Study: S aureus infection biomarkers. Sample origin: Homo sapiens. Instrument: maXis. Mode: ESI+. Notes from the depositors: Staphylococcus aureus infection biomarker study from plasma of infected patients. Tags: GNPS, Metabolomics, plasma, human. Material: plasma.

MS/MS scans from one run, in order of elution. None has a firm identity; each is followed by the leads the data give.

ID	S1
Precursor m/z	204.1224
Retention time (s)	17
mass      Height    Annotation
85.0267   1.00      C4H5O2+
100.0730  0.11
129.0753  0.09
144.0751  0.04
144.1016  0.21      C7H14NO2+
204.1215  0.09      precursor
//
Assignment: Ion formula C9H18NO4+; adduct and structure open. This scan alone may not settle the call. (p = 0.95)

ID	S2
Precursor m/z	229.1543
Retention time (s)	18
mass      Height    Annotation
96.0792   0.06      C6H10N+
114.0612  0.09
114.0911  0.04      C6H12NO+
142.0849  1.00      C7H12NO2+
143.0889  0.11
229.1539  0.73      precursor
//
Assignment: Tentatively Tmap, CC(C(=O)N1CCCC1C(=O)[O-])[N+](C)(C)C (C11H21N2O3, [M]+). (p = 0.68).
Candidates, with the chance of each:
Tmap, CC(C(=O)N1CCCC1C(=O)[O-])[N+](C)(C)C as [M]+: 68%
C[N+](C)(C)CCC(=O)N1CCCC1C(=O)O as [M]+ (in silico): 3%
other: 29%

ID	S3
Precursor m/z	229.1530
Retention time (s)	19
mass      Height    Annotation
96.0813   0.06      C6H10N+
114.0602  0.07
114.0922  0.05      C6H12NO+
142.0856  1.00      C7H12NO2+
143.0890  0.12
229.1543  0.79      precursor
//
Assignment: Tentatively Tmap, CC(C(=O)N1CCCC1C(=O)[O-])[N+](C)(C)C (C11H21N2O3, [M]+). (p = 0.68).
Candidates, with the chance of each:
Tmap, CC(C(=O)N1CCCC1C(=O)[O-])[N+](C)(C)C as [M]+: 68%
C[N+](C)(C)CCC(=O)N1CCCC1C(=O)O as [M]+ (in silico): 3%
other: 29%

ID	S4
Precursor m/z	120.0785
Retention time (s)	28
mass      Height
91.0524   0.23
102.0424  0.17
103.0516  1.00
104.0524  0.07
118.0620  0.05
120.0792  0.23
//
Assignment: Mass differences fit NH3 to 103.0516. Ranked ion formulas (unconfirmed): C6H11NNa+ 0.18. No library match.

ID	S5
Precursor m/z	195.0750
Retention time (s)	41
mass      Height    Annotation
92.0472   0.36
120.0425  1.00      C7H6NO+
121.0264  0.59      C7H5O2+
122.0322  0.05
//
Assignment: [M+H]+ of C9H10N2O3, probably 4-Aminohippuric acid, Nc1ccc(C(=O)NCC(=O)O)cc1. Class: Benzene and substituted derivatives. (p = 0.81).
Candidates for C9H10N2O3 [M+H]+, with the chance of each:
4-Aminohippuric acid, Nc1ccc(C(=O)NCC(=O)O)cc1: 81%
other: 19%

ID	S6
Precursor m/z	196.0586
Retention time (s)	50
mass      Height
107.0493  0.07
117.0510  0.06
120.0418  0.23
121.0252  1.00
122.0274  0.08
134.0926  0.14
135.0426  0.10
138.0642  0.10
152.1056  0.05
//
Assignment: Ion formula C9H10NO4+; adduct and structure open. This scan alone may not settle the call. Much of the strong signal is not assigned to this ion.

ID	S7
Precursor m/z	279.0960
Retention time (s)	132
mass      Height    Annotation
106.0630  0.06
134.0562  0.16
135.0594  0.09
159.0883  0.06
162.0536  0.29      C9H8NO2+
187.0866  0.16      C11H11N2O+
215.0792  1.00      C12H11N2O2+
216.0857  0.12
243.0709  0.20
244.0800  0.07
//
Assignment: Likely formula C13H14N2O5 ([M+H]+, ion C13H15N2O5+). (p = 0.83)

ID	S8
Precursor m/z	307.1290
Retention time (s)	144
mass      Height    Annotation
131.0714  0.08      C6H11O3+
149.0233  0.21      C8H5O3+
173.0708  0.46      C10H9N2O+
181.0403  0.20
187.0858  0.58      C11H11N2O+
201.1017  0.09      C12H13N2O+
215.0809  1.00      C12H11N2O2+
229.0939  0.24
247.1105  0.10
257.0942  0.22      C14H13N2O3+
//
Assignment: Best ion formula, uncertain: C15H19N2O5+. (p = 0.67)

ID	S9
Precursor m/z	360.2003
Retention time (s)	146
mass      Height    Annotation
95.0478   0.08      C6H7O+
103.0539  0.06      C8H7+
135.0816  0.09      C9H11O+
139.0736  1.00      C8H11O2+
144.1029  0.09      C7H14NO2+
165.0537  0.21      C9H9O3+
239.0931  0.12
265.1058  0.13      C14H17O5+
283.1203  0.06
360.2021  0.15      precursor
//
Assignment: Best ion formula, uncertain: C17H30NO7+. This scan alone may not settle the call. (p = 0.84)

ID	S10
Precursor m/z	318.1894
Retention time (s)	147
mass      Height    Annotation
85.0269   1.00      C4H5O2+
111.0782  0.38
121.0630  0.18      C8H9O+
139.0730  0.77
144.1003  0.54      C7H14NO2+
157.0840  1.00      C8H13O3+
175.0934  0.45
241.1040  0.27      C12H17O5+
259.1161  0.22      C12H19O6+
318.1882  0.60      precursor
//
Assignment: A weak lead: CAR 8:1;O2, C15H27NO6, [M+H]+. (p = 0.53)

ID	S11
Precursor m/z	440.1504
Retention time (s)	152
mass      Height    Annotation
168.0462  0.25      C8H10NOS+
195.0562  0.35
241.0628  0.20
241.0954  0.22      C14H13N2O2+
248.1088  0.25
255.1104  1.00      C15H15N2O2+
256.0990  0.34
283.1074  0.30
301.1155  0.48      C16H17N2O4+
302.0995  0.21
//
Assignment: Likely formula C19H25N3O7S ([M+H]+, ion C19H26N3O7S+). This scan alone may not settle the call. (p = 0.90)

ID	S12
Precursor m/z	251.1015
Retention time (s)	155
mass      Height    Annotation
94.0622   0.07
118.0626  0.06
120.0434  0.08      C7H6NO+
132.0409  0.17
146.0577  1.00
147.0638  0.14
150.0510  0.08
174.0533  0.32      C10H8NO2+
175.0540  0.10
192.0627  0.08
//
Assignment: Tentatively 2-acetamido-4-(2-aminophenyl)-4-oxobutanoic acid, CC(=O)NC(CC(=O)c1ccccc1N)C(=O)O (C12H14N2O4, [M+H]+). (p = 0.56).
Candidates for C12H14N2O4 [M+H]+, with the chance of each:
2-acetamido-4-(2-aminophenyl)-4-oxobutanoic acid, CC(=O)NC(CC(=O)c1ccccc1N)C(=O)O: 56%
other: 44%

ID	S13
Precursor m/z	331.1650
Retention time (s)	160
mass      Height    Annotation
196.1096  0.18      C14H14N+
211.0945  0.12      C11H15O4+
211.1215  0.15      C14H15N2+
212.1048  0.18      C14H14NO+
224.1051  0.43      C15H14NO+
226.1138  0.19
239.1157  0.66      C15H15N2O+
240.1030  0.14      C15H14NO2+
254.1158  1.00      C16H16NO2+
255.1192  0.18
//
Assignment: Best ion formula, uncertain: C18H23N2O4+. (p = 0.69)

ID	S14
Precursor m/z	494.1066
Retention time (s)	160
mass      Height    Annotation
172.0938  0.11
226.0288  0.07
237.1012  0.05      C15H13N2O+
269.0718  1.00
270.0760  0.15
295.0883  0.22
296.0946  0.04
349.0303  0.08
414.1441  0.21      C21H24N3O4S+
494.1033  0.07      precursor
//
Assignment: Likely formula C21H23N3O7S2 ([M+H]+, ion C21H24N3O7S2+). (p = 0.81)

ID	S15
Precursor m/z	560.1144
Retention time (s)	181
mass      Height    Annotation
138.0527  0.28
153.0768  0.05      C5H13O5+
185.0495  0.24
200.0349  1.00
201.0378  0.09
202.0319  0.04
//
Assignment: Best ion formula, uncertain: C22H24F2N3O10S+. (p = 0.75)
